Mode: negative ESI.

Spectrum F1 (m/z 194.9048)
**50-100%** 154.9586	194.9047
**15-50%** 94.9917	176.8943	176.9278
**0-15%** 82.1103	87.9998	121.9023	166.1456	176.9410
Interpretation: Reads as inorganic or metal-containing ion. Estimated probability 0.80. The spectrum may be mixed. Retention 1214 s. CE 35.

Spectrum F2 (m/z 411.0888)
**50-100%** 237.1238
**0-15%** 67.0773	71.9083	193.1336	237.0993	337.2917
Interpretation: Formula candidates: C13H19N2O13- (score 0.19, explains 60%). Retention 1387 s. CE 35.

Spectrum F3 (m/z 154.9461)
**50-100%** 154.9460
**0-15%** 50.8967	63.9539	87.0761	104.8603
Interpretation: Reads as inorganic or metal-containing ion. Estimated probability 0.65. Retention 836 s. CE 35.

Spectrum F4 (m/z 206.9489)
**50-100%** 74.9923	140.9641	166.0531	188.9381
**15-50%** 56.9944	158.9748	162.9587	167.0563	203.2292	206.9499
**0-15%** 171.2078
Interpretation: Precursor loses H2O to 188.9381, CO2 to 162.9587. Retention 1028 s. CE 35.

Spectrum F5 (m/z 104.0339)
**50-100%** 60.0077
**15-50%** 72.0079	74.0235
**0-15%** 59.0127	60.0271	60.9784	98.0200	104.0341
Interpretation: Precursor loses CH2O to 74.0235. The spectrum may be mixed. Retention 297 s. CE 35.

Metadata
Source: Mus musculus
MS platform: Thermo Q Exactive Orbitrap
Preparation in this study: Tissue homogenized in 80% methanol by bead mill, serum extracted with methanol, dried and reconstituted in 50% acetonitrile; ZIC-pHILIC UHPLC on Q Exactive Orbitrap, polarity switching.
Treatment: 13C-glucose infusion of dam for 3 hours
Time: embryonic day 12
Health: normal pregnancy (euglycemic)
Material: fetal brain
Genotype: wild type dam
Study: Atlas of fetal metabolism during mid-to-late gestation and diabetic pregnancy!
